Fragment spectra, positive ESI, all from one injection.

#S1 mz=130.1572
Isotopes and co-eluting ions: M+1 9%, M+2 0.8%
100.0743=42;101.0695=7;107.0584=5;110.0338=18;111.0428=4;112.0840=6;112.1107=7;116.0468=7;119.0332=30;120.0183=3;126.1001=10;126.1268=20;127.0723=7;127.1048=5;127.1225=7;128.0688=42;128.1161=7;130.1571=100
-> No annotation. tR 4.0 min. Collision energy 8.

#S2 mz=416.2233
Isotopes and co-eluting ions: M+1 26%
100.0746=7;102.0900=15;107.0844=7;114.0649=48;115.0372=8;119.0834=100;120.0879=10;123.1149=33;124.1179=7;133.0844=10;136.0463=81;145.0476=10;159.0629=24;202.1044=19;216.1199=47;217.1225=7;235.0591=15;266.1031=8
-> By mass alone: 123.1149 C9H15+, 115.0372 C5H7O3+, 114.0649 C4H8N3O+, 107.0844 C8H11+. tR 3.3 min. Collision energy 31.

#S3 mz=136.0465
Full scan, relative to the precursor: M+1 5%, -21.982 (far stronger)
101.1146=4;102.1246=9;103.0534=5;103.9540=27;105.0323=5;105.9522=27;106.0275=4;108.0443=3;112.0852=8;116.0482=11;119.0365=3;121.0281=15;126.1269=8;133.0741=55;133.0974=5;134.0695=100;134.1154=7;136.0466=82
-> Unknown. tR 3.5 min. Collision energy 8.

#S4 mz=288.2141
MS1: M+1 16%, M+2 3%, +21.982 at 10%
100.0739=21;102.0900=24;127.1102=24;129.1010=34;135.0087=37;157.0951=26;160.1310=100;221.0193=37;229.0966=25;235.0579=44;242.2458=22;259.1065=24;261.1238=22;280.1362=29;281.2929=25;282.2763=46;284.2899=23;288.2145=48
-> Tentative composition C15H30NO4+. Some main peaks are unassigned, so the spectrum may be mixed. tR 3.9 min. Collision energy 21.

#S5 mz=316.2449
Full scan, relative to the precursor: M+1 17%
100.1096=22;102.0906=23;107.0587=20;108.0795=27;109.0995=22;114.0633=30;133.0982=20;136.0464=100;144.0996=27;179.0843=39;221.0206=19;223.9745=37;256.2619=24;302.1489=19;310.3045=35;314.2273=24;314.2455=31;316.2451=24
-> By mass alone: 109.0995 C8H13+, 108.0795 C7H10N+, 107.0587 C6H7N2+, 102.0906 C5H12NO+. tR 3.4 min. Collision energy 23.

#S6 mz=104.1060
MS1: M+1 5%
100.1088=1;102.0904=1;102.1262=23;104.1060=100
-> Ion formula C5H14NO+; adduct and structure open. Possibly formed in the source. tR 3.5 min. Collision energy 6.

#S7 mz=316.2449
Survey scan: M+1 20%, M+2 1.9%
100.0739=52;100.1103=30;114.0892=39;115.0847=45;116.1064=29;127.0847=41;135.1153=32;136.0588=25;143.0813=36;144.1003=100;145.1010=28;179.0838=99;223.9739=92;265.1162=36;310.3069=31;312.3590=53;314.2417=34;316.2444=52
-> Tentative composition C17H34NO4+. This scan alone may not settle the call. tR 3.8 min. Collision energy 23.

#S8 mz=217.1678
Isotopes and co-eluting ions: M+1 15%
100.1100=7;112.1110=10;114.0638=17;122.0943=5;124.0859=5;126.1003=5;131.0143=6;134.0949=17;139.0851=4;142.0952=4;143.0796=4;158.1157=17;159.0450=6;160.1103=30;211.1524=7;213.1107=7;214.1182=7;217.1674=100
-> By mass alone: 160.1103 C11H14N+, 134.0949 C9H12N+, 112.1110 C7H14N+. tR 4.0 min. Collision energy 15.

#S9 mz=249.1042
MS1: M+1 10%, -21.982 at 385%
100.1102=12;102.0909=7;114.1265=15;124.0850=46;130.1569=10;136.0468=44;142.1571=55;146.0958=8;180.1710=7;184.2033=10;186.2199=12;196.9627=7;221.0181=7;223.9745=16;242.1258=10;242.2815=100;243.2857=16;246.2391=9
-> Tentative composition C8H14N6NaO2+. Another ion of the same compound would help confirm this. Some main peaks are unassigned, so the spectrum may be mixed. tR 3.4 min. Collision energy 17.

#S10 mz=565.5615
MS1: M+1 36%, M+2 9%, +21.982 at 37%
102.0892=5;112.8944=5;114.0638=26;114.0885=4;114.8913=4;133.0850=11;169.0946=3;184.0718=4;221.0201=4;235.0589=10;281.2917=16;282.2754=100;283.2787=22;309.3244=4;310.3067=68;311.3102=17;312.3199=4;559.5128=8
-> Tentative composition C36H73N2O2+. (p = 0.57). tR 3.8 min. Collision energy 43.
Assigned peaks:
- 310.3067 = C20H40NO+
- 309.3244 = C20H41N2+
- 282.2754 = C18H36NO+
- 281.2917 = C18H37N2+
Ranked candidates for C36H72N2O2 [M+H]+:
- N-[2-(hexadecanoylamino)ethyl]octadecanamide, CCCCCCCCCCCCCCCCCC(=O)NCCNC(=O)CCCCCCCCCCCCCCC 0.21
- not listed 0.79

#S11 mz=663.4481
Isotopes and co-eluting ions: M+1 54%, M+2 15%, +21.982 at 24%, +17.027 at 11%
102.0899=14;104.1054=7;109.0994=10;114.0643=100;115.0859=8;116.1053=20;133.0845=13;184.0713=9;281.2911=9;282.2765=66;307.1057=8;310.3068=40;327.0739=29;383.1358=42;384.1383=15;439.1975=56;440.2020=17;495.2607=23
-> Ion formula C42H64O4P+; adduct and structure open. Some main peaks are unassigned, so the spectrum may be mixed. tR 4.1 min. Collision energy 51.

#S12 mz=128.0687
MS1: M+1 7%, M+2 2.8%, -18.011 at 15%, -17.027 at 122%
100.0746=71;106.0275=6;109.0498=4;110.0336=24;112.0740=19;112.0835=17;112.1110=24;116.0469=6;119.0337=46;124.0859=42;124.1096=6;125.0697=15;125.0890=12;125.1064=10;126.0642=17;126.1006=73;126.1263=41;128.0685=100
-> Neutral losses: CO to 100.0746. tR 4.0 min. Collision energy 8.

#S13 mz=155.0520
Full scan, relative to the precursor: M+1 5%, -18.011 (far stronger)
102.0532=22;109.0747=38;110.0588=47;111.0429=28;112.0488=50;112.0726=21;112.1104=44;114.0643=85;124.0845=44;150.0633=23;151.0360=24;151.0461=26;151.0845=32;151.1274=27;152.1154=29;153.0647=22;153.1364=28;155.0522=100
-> By mass alone: 102.0532 C4H8NO2+. tR 4.1 min. Collision energy 10.

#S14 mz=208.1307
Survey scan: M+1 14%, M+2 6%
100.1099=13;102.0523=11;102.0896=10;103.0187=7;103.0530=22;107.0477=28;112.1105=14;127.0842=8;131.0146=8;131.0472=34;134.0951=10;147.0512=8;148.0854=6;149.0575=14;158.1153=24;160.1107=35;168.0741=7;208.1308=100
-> Tentative composition C12H18NO2+. This scan alone may not settle the call. (p = 0.84). tR 3.8 min. Collision energy 14.
Assigned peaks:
- 208.1308 = precursor
- 160.1107 = C11H14N+ loss of CH4O2
- 158.1153 = C8H16NO2+ loss of C4H2
- 149.0575 = C9H9O2+ loss of C3H9N
- 134.0951 = C9H12N+ loss of C3H6O2
- 131.0472 = C9H7O+ loss of C3H11NO
- 112.1105 = C7H14N+ loss of C5H4O2
- 107.0477 = C7H7O+ loss of C5H11NO
- 103.0530 = C8H7+ loss of C4H11NO2
- 102.0896 = C5H12NO+ loss of C7H6O

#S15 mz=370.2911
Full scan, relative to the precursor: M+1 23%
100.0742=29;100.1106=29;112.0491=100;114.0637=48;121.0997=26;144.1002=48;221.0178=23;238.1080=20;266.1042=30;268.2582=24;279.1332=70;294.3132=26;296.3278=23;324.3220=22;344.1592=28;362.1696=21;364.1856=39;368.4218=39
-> By mass alone: 121.0997 C9H13+, 112.0491 C4H6N3O+, 100.1106 C6H14N+. tR 4.1 min. Collision energy 27.

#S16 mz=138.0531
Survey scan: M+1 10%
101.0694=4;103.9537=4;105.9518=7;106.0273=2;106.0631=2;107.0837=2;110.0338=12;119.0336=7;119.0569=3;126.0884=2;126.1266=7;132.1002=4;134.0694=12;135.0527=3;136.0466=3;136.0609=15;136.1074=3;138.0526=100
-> Tentative composition C7H8NO2+. Possibly formed in the source. tR 3.8 min. Collision energy 9.

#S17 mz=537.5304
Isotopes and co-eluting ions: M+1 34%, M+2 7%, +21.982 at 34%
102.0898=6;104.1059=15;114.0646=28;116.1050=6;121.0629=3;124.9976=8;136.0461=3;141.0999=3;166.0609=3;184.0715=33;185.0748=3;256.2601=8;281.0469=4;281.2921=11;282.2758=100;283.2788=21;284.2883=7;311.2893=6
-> By mass alone: 114.0646 C4H8N3O+, 104.1059 C5H14NO+. Often a marker: 104.1059 (choline); isomers are possible. tR 3.8 min. Collision energy 41.

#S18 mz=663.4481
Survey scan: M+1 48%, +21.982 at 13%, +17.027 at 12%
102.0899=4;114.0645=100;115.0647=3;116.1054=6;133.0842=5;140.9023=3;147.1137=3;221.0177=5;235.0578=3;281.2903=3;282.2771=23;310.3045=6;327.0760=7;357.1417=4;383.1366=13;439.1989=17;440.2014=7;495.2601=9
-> Ion formula C42H64O4P+; adduct and structure open. Some main peaks are unassigned, so the spectrum may be mixed. tR 3.7 min. Collision energy 51.

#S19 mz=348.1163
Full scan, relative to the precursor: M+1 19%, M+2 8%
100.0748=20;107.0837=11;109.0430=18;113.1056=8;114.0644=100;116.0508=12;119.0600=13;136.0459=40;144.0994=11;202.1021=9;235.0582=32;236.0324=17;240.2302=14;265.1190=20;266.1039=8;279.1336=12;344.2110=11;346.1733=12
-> By mass alone: 114.0644 C4H8N3O+, 113.1056 C6H13N2+, 107.0837 C8H11+. tR 3.3 min. Collision energy 25.

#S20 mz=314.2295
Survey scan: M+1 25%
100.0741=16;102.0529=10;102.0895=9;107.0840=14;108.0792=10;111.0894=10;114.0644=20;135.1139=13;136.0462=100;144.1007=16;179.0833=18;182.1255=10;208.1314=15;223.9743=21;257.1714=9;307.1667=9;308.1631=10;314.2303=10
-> By mass alone: 114.0644 C4H8N3O+, 108.0792 C7H10N+, 107.0840 C8H11+. tR 3.3 min. Collision energy 23.

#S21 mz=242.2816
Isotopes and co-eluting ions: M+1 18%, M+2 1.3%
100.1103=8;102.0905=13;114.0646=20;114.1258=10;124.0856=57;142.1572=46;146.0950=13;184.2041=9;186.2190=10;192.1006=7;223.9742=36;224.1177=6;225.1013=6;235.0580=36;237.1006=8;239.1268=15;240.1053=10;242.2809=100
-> Tentative composition C16H36N+. Some main peaks are unassigned, so the spectrum may be mixed. tR 3.9 min. Collision energy 17.

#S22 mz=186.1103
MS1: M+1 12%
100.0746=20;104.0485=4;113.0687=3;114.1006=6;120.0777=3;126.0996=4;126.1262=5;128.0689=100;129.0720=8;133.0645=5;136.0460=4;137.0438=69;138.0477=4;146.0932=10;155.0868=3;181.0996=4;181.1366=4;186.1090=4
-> Tentative composition C9H16NO3+. (p = 0.68). tR 4.0 min. Collision energy 12.
Assigned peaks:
- 186.1090 = precursor
- 133.0645 = C9H9O+ loss of 2 H2O + NH3
- 128.0689 = C6H10NO2+ loss of C3H6O
- 100.0746 = C5H10NO+ loss of C4H6O2
Ranked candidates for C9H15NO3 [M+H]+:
- CC(=O)CC(C)NC1CCOC1=O (in silico) 0.13
- CC(=O)CCN1CCCC1C(=O)O (in silico) 0.04
- not listed 0.83

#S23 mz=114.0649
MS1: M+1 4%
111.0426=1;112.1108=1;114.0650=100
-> Ion formula C4H8N3O+; adduct and structure open. Possibly formed in the source. tR 3.4 min. Collision energy 7.

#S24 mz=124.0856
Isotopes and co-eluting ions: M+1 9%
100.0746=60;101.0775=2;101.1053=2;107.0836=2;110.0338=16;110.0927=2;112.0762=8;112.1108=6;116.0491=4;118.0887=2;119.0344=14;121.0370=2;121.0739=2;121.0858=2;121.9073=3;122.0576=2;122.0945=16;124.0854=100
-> Tentative composition C6H10N3+. The call may need more than this one scan. tR 3.9 min. Collision energy 7.

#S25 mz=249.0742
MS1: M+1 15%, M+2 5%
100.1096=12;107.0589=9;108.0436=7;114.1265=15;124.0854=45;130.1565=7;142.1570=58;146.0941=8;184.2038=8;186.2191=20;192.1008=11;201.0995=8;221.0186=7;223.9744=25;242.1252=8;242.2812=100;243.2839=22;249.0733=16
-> By mass alone: 124.0854 C6H10N3+, 108.0436 C6H6NO+, 107.0589 C6H7N2+. tR 3.7 min. Collision energy 17.

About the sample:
Organism: Homo sapiens
Mass spectrometer: Agilent 6550 QTOF
This injection: method: HILIC positive mode; material: follicular fluid; sample source: Follicular fluid; fertility status: Control
Data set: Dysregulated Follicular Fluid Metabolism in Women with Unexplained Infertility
